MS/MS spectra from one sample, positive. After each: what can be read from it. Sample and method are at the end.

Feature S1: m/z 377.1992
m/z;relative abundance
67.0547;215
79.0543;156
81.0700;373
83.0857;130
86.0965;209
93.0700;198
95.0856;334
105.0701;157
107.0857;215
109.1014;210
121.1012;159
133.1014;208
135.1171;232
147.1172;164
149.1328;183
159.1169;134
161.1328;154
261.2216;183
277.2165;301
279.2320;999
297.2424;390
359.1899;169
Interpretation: Neutral losses: H2O to 359.1899, SO3 to 297.2424. Small ions: 161.1328 C12H17+, 159.1169 C12H15+, 149.1328 C11H17+, 147.1172 C11H15+, 135.1171 C10H15+, 133.1014 C10H13+, 121.1012 C9H13+, 109.1014 C8H13+, 107.0857 C8H11+, 105.0701 C8H9+, 95.0856 C7H11+, 93.0700 C7H9+, 86.0965 C5H12N+, 83.0857 C6H11+, 81.0700 C6H9+, 79.0543 C6H7+, 67.0547 C5H7+. Often a marker: 86.0965 (leucine or isoleucine immonium); isomers are possible. No confident formula. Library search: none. Retention 241 s.

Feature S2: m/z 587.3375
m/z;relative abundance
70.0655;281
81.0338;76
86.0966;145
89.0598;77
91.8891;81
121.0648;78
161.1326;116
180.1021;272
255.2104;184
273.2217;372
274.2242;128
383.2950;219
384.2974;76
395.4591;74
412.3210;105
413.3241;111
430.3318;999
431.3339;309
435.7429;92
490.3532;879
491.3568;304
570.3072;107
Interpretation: Small ions: 161.1326 C12H17+, 121.0648 C8H9O+, 89.0598 C4H9O2+, 86.0966 C5H12N+, 81.0338 C5H5O+, 70.0655 C4H8N+. Often a marker: 70.0655 (proline immonium); isomers are possible. No confident formula. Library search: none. Retention 232 s.

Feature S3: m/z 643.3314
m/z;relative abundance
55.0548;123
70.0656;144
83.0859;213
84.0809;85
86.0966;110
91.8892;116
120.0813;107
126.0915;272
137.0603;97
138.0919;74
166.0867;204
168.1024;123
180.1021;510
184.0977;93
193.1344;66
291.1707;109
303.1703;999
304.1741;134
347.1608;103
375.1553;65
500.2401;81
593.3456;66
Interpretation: Best ion formula, uncertain: C33H47N4O9+. Another ion of the same compound would help confirm this. Estimated probability 0.57. Retention 215 s.
Assigned peaks: 55.0548: C4H7+; 70.0656: C4H8N+; 83.0859: C6H11+; 84.0809: C5H10N+; 86.0966: C5H12N+; 120.0813: C8H10N+; 126.0915: C7H12NO+; 137.0603: C8H9O2+; 138.0919: C8H12NO+; 166.0867: C9H12NO2+; 168.1024: C9H14NO2+; 180.1021: C10H14NO2+; 184.0977: C9H14NO3+; 193.1344: C11H17N2O+; 291.1707: C16H23N2O3+; 303.1703: C17H23N2O3+; 347.1608: C18H23N2O5+; 375.1553: C19H23N2O6+; 500.2401: C26H34N3O7+

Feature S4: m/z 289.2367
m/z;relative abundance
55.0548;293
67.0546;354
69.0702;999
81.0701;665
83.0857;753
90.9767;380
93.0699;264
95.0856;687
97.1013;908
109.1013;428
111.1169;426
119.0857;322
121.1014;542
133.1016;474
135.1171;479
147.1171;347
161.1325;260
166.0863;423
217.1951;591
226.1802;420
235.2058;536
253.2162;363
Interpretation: Likely formula C16H32O4 ([M+H]+, ion C16H33O4+). Estimated probability 0.99. Retention 239 s.
Possible structures for C16H32O4 [M+H]+ (probability): 10,16-dihydroxyhexadecanoic acid, O=C(O)CCCCCCCCC(O)CCCCCCO, p=0.13; 9,16-dihydroxy-palmitic acid, O=C(O)CCCCCCCC(O)CCCCCCCO, p=0.05; 11,16-dihydroxyhexadecanoic acid, O=C(O)CCCCCCCCCC(O)CCCCCO, p=0.03; not listed, p=0.79
Assigned peaks: 55.0548: C4H7+; 67.0546: C5H7+; 69.0702: C5H9+; 81.0701: C6H9+; 83.0857: C6H11+; 93.0699: C7H9+; 95.0856: C7H11+; 97.1013: C7H13+; 109.1013: C8H13+; 111.1169: C8H15+; 119.0857: C9H11+; 121.1014: C9H13+; 133.1016: C10H13+; 135.1171: C10H15+; 147.1171: C11H15+; 217.1951: C16H25+; 235.2058: C16H27O+; 253.2162: C16H29O2+

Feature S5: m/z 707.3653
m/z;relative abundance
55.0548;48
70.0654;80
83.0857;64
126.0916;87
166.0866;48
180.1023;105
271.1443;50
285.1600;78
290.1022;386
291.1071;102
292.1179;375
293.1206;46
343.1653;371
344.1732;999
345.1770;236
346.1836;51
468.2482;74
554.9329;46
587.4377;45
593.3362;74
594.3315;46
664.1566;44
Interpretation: Small ions: 126.0916 C7H12NO+, 83.0857 C6H11+, 70.0654 C4H8N+. No confident formula. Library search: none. Retention 238 s.

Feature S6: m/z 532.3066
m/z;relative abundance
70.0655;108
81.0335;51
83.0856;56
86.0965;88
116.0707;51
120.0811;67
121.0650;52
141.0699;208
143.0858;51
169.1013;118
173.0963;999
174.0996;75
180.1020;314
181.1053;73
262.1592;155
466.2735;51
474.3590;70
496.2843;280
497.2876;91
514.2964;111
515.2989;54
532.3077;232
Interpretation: Neutral losses: H2O to 514.2964. Ranked ion formulas (unconfirmed): C33H42NO5+, score 0.73; C25H46N3O7S+, score 0.11. If C33H42NO5+: fragments: 514.2964 C33H40NO4+, 496.2843 C33H38NO3+, 466.2735 C32H36NO2+, 262.1592 C19H20N+, 180.1020 C10H14NO2+, 173.0963 C12H13O+, 169.1013 C13H13+, 143.0858 C11H11+, 141.0699 C11H9+, 121.0650 C8H9O+, 120.0811 C8H10N+, 116.0707 C5H10NO2+, 86.0965 C5H12N+, 83.0856 C6H11+, 81.0335 C5H5O+, 70.0655 C4H8N+. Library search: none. Retention 218 s.

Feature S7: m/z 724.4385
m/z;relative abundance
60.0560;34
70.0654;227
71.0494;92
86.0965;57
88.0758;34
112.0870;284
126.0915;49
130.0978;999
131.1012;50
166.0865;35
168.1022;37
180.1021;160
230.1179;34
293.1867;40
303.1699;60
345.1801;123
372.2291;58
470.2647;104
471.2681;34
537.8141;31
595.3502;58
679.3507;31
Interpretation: Small ions: 130.0978 C5H12N3O+, 112.0870 C5H10N3+, 86.0965 C5H12N+, 71.0494 C4H7O+, 70.0654 C4H8N+. Often a marker: 70.0654 (proline immonium); isomers are possible. Ranked ion formulas (unconfirmed): C37H62N3O11+, score 0.16. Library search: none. Retention 219 s.

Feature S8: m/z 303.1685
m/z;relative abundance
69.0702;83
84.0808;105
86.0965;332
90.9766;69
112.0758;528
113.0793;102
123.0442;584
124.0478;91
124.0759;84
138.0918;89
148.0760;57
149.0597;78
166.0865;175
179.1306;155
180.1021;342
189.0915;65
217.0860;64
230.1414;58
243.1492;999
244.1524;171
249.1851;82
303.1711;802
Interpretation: Small ions: 138.0918 C8H12NO+, 124.0759 C7H10NO+, 123.0442 C7H7O2+, 112.0758 C6H10NO+, 86.0965 C5H12N+, 84.0808 C5H10N+, 69.0702 C5H9+. Often a marker: 86.0965 (leucine or isoleucine immonium); isomers are possible. No confident formula. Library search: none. Retention 240 s.

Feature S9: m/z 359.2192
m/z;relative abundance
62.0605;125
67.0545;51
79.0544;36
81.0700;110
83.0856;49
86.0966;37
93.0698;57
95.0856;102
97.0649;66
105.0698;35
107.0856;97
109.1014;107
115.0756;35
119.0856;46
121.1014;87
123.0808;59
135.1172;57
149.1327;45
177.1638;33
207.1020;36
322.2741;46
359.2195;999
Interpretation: Small ions: 149.1327 C11H17+, 135.1172 C10H15+, 123.0808 C8H11O+, 121.1014 C9H13+, 119.0856 C9H11+, 115.0756 C6H11O2+, 109.1014 C8H13+, 107.0856 C8H11+, 105.0698 C8H9+, 97.0649 C6H9O+, 95.0856 C7H11+, 93.0698 C7H9+, 86.0966 C5H12N+, 83.0856 C6H11+, 81.0700 C6H9+, 79.0544 C6H7+, 67.0545 C5H7+, 62.0605 C2H8NO+. Often a marker: 86.0966 (leucine or isoleucine immonium); isomers are possible. No confident formula. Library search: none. Retention 256 s.

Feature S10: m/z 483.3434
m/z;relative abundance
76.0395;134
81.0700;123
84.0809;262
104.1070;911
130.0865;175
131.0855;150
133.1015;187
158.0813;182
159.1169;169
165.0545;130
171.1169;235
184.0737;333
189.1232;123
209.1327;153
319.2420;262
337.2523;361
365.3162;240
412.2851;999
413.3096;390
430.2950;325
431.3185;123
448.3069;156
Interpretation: Neutral losses: H2O + NH3 to 448.3069. Small ions: 171.1169 C13H15+, 159.1169 C12H15+, 158.0813 C7H12NO3+, 133.1015 C10H13+, 131.0855 C10H11+, 130.0865 C6H12NO2+, 104.1070 C5H14NO+, 84.0809 C5H10N+, 81.0700 C6H9+, 76.0395 C2H6NO2+. Often a marker: 104.1070 (choline), 84.0809 (lysine or pipecolate immonium); isomers are possible. No confident formula. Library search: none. Retention 236 s.

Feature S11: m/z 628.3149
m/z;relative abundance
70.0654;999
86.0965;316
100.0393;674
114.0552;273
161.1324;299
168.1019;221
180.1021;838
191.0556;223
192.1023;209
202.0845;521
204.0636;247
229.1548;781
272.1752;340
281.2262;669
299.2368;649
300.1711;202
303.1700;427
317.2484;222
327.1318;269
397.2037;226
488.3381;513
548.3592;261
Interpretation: Neutral losses: SO3 to 548.3592. Small ions: 161.1324 C12H17+, 114.0552 C5H8NO2+, 100.0393 C4H6NO2+, 86.0965 C5H12N+, 70.0654 C4H8N+. Often a marker: 86.0965 (leucine or isoleucine immonium), 70.0654 (proline immonium); isomers are possible. No confident formula. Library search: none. Retention 208 s.

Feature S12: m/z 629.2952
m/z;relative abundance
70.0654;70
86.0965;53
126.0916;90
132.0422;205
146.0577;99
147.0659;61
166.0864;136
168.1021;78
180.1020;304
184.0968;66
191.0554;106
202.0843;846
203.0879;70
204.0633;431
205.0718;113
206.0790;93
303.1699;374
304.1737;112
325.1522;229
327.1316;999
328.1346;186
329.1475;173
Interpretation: Best ion formula, uncertain: C33H42N4NaO7+. Estimated probability 0.56. Retention 217 s.
Assigned peaks: 70.0654: C4H8N+; 86.0965: C5H12N+; 126.0916: C7H12NO+; 132.0422: C6H7NNaO+; 146.0577: C7H9NNaO+; 166.0864: C9H12NO2+; 168.1021: C9H14NO2+; 180.1020: C10H14NO2+; 184.0968: C9H14NO3+; 191.0554: C7H11O6+; 202.0843: C10H13NNaO2+; 204.0633: C9H11NNaO3+; 206.0790: C9H13NNaO3+; 303.1699: C17H23N2O3+; 329.1475: C16H22N2NaO4+

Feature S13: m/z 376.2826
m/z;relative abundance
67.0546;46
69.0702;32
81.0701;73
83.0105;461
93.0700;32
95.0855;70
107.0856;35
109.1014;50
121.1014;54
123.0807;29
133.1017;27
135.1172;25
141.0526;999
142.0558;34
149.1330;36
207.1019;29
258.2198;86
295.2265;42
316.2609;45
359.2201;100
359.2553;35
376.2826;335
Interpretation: Likely formula C21H39NO3 ([M+Na]+, ion C21H39NNaO3+). Another ion of the same compound would help confirm this. Estimated probability 0.84. Retention 259 s.
Assigned peaks: 67.0546: C5H7+; 81.0701: C6H9+; 83.0105: C2H4NaO2+; 95.0855: C7H11+; 109.1014: C8H13+; 121.1014: C9H13+; 141.0526: C5H10NaO3+; 258.2198: C16H29NNa+; 295.2265: C18H31O3+; 316.2609: C19H35NNaO+; 376.2826: C21H39NNaO3+ (precursor)

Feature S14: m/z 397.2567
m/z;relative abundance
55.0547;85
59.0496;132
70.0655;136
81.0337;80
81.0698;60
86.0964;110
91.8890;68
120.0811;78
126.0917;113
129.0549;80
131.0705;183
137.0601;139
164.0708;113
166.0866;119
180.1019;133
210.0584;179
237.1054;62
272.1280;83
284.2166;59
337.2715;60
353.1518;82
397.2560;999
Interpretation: Small ions: 137.0601 C8H9O2+, 131.0705 C6H11O3+, 129.0549 C6H9O3+, 126.0917 C7H12NO+, 120.0811 C8H10N+, 86.0964 C5H12N+, 81.0698 C6H9+, 81.0337 C5H5O+, 70.0655 C4H8N+, 59.0496 C3H7O+, 55.0547 C4H7+. Often a marker: 120.0811 (phenylalanine immonium), 86.0964 (leucine or isoleucine immonium), 70.0655 (proline immonium); isomers are possible. No confident formula. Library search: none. Retention 212 s.

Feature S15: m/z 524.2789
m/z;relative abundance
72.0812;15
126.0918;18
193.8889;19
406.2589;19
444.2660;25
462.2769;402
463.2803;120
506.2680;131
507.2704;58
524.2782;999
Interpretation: Neutral losses: H2O to 506.2680. Ranked ion formulas (unconfirmed): C26H42N3O6S+, score 0.60. If right, neutral C26H41N3O6S, [M+H]+. If C26H42N3O6S+: main product ions: 506.2680 C26H40N3O5S+, 406.2589 C23H36NO5+, 126.0918 C7H12NO+. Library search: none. Retention 225 s.

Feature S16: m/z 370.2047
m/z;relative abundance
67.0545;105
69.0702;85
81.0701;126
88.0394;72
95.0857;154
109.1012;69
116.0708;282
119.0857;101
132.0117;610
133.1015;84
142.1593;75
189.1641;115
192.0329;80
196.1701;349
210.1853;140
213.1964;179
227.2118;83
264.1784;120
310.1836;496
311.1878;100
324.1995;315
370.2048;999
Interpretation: Likely formula C19H31NO4S ([M+H]+, ion C19H32NO4S+). Class: Carboxylic acids and derivatives. Estimated probability 0.85. Retention 257 s.
Assigned peaks: 67.0545: C5H7+; 69.0702: C5H9+; 81.0701: C6H9+; 88.0394: C3H6NO2+; 95.0857: C7H11+; 109.1012: C8H13+; 116.0708: C5H10NO2+; 119.0857: C9H11+; 132.0117: C4H6NO2S+; 133.1015: C10H13+; 142.1593: C9H20N+; 189.1641: C14H21+; 192.0329: C6H10NO4S+; 196.1701: C12H22NO+; 210.1853: C13H24NO+; 264.1784: C16H26NS+; 310.1836: C17H28NO2S+; 324.1995: C18H30NO2S+; 370.2048: C19H32NO4S+ (precursor)

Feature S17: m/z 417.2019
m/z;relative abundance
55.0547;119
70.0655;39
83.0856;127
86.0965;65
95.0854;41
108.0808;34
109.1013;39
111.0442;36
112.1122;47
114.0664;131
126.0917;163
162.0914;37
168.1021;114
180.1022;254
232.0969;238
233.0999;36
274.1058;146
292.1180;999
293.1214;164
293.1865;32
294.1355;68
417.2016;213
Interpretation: Small ions: 126.0917 C7H12NO+, 114.0664 C4H8N3O+, 86.0965 C5H12N+, 83.0856 C6H11+, 55.0547 C4H7+. Ranked ion formulas (unconfirmed): C22H29N2O6+, score 0.37. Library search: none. Retention 214 s.

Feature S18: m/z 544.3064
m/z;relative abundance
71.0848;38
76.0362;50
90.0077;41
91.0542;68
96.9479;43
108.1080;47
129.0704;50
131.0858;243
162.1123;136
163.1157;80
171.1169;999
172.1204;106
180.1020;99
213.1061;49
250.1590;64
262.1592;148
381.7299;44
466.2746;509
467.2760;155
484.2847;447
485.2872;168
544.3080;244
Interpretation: Neutral losses: C2H4O2 to 484.2847. Small ions: 171.1169 C13H15+, 131.0858 C10H11+, 91.0542 C7H7+. No confident formula. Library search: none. Retention 244 s.

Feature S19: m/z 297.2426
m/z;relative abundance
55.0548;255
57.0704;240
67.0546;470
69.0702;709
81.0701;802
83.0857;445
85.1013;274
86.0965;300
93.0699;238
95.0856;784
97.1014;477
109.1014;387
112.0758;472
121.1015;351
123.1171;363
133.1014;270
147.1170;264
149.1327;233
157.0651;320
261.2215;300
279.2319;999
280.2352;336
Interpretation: Neutral losses: H2O to 279.2319, 2 H2O to 261.2215. Small ions: 149.1327 C11H17+, 123.1171 C9H15+, 121.1015 C9H13+, 109.1014 C8H13+, 97.1014 C7H13+, 95.0856 C7H11+, 93.0699 C7H9+, 86.0965 C5H12N+, 85.1013 C6H13+, 83.0857 C6H11+, 81.0701 C6H9+, 69.0702 C5H9+, 67.0546 C5H7+, 57.0704 C4H9+, 55.0548 C4H7+. Often a marker: 86.0965 (leucine or isoleucine immonium); isomers are possible. No confident formula. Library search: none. Retention 242 s.

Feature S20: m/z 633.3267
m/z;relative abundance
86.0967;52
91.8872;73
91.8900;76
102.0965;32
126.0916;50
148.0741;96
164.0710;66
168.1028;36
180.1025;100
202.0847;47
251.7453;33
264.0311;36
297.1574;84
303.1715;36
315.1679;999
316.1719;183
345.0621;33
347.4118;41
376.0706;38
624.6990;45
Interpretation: Likely formula C33H46N4O7 ([M+Na]+, ion C33H46N4NaO7+). Class: Tetrapyrroles and derivatives. Another ion of the same compound would help confirm this. Estimated probability 0.79. Retention 238 s.
Assigned peaks: 86.0967: C5H12N+; 126.0916: C7H12NO+; 148.0741: C7H11NNaO+; 164.0710: C9H10NO2+; 180.1025: C10H14NO2+; 202.0847: C10H13NNaO2+; 297.1574: C16H22N2NaO2+

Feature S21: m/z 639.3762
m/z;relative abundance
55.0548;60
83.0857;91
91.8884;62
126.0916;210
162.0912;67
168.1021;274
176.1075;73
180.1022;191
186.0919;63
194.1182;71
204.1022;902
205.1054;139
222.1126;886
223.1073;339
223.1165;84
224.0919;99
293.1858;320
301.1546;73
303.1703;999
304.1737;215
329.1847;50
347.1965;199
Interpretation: Small ions: 126.0916 C7H12NO+, 83.0857 C6H11+, 55.0548 C4H7+. No confident formula. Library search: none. Retention 244 s.

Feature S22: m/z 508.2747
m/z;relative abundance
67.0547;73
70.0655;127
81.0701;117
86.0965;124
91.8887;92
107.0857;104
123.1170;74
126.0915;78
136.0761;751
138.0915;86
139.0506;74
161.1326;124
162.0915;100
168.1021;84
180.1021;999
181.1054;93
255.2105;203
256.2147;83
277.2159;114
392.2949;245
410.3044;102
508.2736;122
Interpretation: Small ions: 161.1326 C12H17+, 139.0506 C6H7N2O2+, 138.0915 C8H12NO+, 136.0761 C8H10NO+, 126.0915 C7H12NO+, 123.1170 C9H15+, 107.0857 C8H11+, 86.0965 C5H12N+, 81.0701 C6H9+, 70.0655 C4H8N+, 67.0547 C5H7+. Often a marker: 136.0761 (tyrosine immonium); isomers are possible. No confident formula. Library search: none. Retention 210 s.
